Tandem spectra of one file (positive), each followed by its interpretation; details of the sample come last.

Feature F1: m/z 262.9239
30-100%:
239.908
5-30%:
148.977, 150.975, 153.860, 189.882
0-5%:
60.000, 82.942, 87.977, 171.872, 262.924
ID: Likely inorganic or metal-containing ion. Confidence 0.80. Eluted at 747 s.

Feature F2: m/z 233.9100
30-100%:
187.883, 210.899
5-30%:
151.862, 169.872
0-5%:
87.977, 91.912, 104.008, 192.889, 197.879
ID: Likely inorganic or metal-containing ion. Confidence 0.80. Eluted at 747 s.

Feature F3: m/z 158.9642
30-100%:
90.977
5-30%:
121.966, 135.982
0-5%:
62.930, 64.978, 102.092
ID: Likely inorganic or metal-containing ion. Confidence 0.80. Eluted at 774 s.

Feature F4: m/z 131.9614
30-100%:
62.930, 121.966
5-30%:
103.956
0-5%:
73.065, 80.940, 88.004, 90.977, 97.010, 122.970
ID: Likely inorganic or metal-containing ion. Confidence 0.80. Eluted at 779 s.

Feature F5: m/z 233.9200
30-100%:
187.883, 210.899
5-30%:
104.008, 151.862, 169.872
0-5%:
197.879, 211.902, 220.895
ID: Likely inorganic or metal-containing ion. Confidence 0.80. Eluted at 782 s.

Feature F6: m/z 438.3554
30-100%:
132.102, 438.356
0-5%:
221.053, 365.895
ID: Tentatively CCCCCCCCCCCCCCCCCC(=O)OCCN(CCO)CCO or a related isomer (C24H49NO4, [M+Na]+). Confidence 0.56. Eluted at 784 s.
Candidates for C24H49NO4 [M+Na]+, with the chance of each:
  CCCCCCCCCCCCCCCCCC(=O)OCCN(CCO)CCO, p=0.56
  not listed, p=0.44
Fragment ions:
  438.356 C24H49NNaO4+ (precursor)
  132.102 C6H14NO2+

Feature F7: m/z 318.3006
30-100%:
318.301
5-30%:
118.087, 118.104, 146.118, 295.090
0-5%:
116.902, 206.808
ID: Ion C18H40NO3+, likely [M+H]+ of C18H39NO3; structure open. Confidence 0.74. Eluted at 784 s.
Fragment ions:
  318.301 C18H40NO3+ (precursor)
  146.118 C7H16NO2+
  118.087 C5H12NO2+

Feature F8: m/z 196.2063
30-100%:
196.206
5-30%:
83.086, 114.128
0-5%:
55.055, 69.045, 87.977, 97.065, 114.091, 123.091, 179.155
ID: Likely N,N-Dicyclohexylmethylamine, CN(C1CCCCC1)C1CCCCC1 or a close isomer (C13H25N, [M+H]+). Likely class: Organonitrogen compounds. Confidence 0.78. Eluted at 789 s.
Candidates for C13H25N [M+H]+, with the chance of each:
  N,N-Dicyclohexylmethylamine, CN(C1CCCCC1)C1CCCCC1, p=0.30
  N-hept-6-enylcyclohexanamine, C=CCCCCCNC1CCCCC1, p=0.07
  not listed, p=0.63
Fragment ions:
  196.206 C13H26N+ (precursor)
  114.128 C7H16N+ (loss of C6H10)
  83.086 C6H11+
  55.055 C4H7+

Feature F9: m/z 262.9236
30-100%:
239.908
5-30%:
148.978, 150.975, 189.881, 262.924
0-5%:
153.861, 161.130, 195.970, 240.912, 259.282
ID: Likely inorganic or metal-containing ion. Confidence 0.80. Eluted at 792 s.

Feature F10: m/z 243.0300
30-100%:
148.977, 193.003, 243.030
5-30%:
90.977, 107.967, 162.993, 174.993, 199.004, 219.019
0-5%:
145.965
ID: Likely metal adduct ion. Confidence 0.58. Eluted at 793 s.

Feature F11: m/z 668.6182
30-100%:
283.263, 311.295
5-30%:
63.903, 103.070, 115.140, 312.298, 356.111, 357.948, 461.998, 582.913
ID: Tentative formulas, best first: C41H82NO5+ (47% of fragment height). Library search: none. Eluted at 795 s.

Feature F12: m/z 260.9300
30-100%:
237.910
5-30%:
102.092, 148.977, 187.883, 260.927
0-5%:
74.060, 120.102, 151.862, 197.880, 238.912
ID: Likely inorganic or metal-containing ion. Confidence 0.80. Eluted at 802 s.

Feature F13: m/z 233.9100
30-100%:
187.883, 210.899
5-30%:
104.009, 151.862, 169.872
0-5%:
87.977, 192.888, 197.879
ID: Likely inorganic or metal-containing ion. Confidence 0.80. Eluted at 814 s.

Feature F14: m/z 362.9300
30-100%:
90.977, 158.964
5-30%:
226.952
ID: Likely salt cluster ion: C2H9O10SNa6+. Confidence 0.97. Eluted at 818 s.

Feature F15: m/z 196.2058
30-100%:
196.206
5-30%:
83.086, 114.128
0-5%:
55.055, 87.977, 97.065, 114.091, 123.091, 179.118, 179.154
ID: Likely N,N-Dicyclohexylmethylamine, CN(C1CCCCC1)C1CCCCC1 or a close isomer (C13H25N, [M+H]+). Likely class: Organonitrogen compounds. Confidence 0.78. Eluted at 819 s.
Candidates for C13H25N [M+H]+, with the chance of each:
  N,N-Dicyclohexylmethylamine, CN(C1CCCCC1)C1CCCCC1, p=0.30
  N-hept-6-enylcyclohexanamine, C=CCCCCCNC1CCCCC1, p=0.07
  not listed, p=0.63
Fragment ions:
  196.206 C13H26N+ (precursor)
  114.128 C7H16N+ (loss of C6H10)
  83.086 C6H11+
  55.055 C4H7+

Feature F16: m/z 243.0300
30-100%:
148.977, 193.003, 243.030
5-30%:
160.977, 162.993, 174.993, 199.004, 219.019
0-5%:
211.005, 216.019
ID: Likely metal adduct ion. Confidence 0.58. Eluted at 824 s.

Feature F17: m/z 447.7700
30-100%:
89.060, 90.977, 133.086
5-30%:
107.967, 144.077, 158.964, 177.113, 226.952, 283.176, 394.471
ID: By mass alone: 144.077 C5H10N3O2+, 133.086 C6H13O3+, 89.060 C4H9O2+. No confident formula. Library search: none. Eluted at 824 s.

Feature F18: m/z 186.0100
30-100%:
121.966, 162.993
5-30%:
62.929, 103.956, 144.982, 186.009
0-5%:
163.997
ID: Likely inorganic or metal-containing ion. Confidence 0.80. Eluted at 826 s.

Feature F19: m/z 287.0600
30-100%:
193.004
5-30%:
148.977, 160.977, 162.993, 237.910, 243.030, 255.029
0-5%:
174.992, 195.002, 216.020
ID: Likely iron adduct ion: FeC14H17NO2+. Confidence 0.58. Eluted at 826 s.

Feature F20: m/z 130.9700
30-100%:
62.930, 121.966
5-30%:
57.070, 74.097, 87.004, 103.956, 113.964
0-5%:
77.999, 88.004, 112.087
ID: Likely inorganic or metal-containing ion. Confidence 0.80. Eluted at 829 s.

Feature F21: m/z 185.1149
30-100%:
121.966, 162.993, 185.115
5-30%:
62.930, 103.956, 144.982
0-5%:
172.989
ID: Likely inorganic or metal-containing ion. This scan alone may not settle the call. Confidence 0.78. Eluted at 830 s.

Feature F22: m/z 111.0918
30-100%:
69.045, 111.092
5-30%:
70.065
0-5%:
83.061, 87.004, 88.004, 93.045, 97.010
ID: Composition C6H11N2+; not identified further. This scan alone may not settle the call. Confidence 0.98. Eluted at 830 s.
Fragment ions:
  111.092 C6H11N2+ (precursor)
  70.065 C4H8N+ (loss of C2H3N)
  69.045 C3H5N2+ (loss of C3H6)

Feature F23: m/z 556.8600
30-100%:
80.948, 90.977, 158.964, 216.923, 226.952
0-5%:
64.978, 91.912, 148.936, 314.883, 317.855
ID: Likely inorganic or metal-containing ion. Confidence 0.80. Eluted at 832 s.

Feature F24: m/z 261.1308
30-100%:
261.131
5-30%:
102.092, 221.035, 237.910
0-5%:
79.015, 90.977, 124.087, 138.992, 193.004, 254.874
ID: By mass alone: 102.092 C5H12NO+. No confident formula. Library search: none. Eluted at 833 s.

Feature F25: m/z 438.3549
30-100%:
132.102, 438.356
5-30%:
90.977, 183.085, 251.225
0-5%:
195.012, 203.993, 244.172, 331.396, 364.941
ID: Tentatively CCCCCCCCCCCCCCCCCC(=O)OCCN(CCO)CCO or a related isomer (C24H49NO4, [M+Na]+). Confidence 0.58. Eluted at 835 s.
Candidates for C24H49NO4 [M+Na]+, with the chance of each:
  CCCCCCCCCCCCCCCCCC(=O)OCCN(CCO)CCO, p=0.58
  not listed, p=0.42
Fragment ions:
  438.356 C24H49NNaO4+ (precursor)
  132.102 C6H14NO2+

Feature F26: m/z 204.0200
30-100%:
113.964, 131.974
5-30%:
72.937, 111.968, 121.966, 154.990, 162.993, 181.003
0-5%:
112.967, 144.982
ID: Likely inorganic or metal-containing ion. Confidence 0.80. Eluted at 835 s.

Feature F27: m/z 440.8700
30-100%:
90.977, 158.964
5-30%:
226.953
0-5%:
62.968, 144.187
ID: Likely inorganic or metal-containing ion. Confidence 0.80. Eluted at 835 s.

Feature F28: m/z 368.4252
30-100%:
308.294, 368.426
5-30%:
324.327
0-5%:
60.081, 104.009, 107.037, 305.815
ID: Tentative composition C25H54N+. Eluted at 836 s.

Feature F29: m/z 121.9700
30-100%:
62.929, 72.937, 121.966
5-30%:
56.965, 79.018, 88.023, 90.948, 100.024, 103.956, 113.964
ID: Likely inorganic or metal-containing ion. Confidence 0.80. Eluted at 839 s.

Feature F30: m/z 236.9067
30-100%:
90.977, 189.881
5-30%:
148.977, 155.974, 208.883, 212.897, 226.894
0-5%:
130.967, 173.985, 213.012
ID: Likely inorganic or metal-containing ion. Confidence 0.65. Eluted at 839 s.

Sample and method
MS platform: Q Exactive
Study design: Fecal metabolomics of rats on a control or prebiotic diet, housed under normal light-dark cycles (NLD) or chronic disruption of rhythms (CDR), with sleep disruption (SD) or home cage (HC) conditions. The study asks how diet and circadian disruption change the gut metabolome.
Sample: run type: blank
Data set: ONR Primary - Rat - fecal
